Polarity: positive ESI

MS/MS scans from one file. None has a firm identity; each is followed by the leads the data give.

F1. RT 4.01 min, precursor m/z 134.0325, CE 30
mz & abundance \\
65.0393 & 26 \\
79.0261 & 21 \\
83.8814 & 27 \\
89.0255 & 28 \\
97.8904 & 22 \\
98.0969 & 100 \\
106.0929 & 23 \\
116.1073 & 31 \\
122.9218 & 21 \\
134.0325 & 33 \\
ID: Unknown.

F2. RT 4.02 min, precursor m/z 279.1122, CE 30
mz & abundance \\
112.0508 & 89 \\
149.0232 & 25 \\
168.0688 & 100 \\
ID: By mass alone: 112.0508 C4H6N3O+. Tentative formulas, best first: C9H19N4O4S+ (60% of fragment height).

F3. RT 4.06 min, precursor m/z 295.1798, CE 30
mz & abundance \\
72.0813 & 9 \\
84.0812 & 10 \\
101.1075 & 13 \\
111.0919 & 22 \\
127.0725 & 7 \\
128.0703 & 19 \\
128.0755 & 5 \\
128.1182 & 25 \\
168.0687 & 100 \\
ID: By mass alone: 128.1182 C6H14N3+, 111.0919 C6H11N2+, 101.1075 C5H13N2+, 84.0812 C5H10N+, 72.0813 C4H10N+. Tentative formulas, best first: C19H23N2O+ (58% of fragment height).
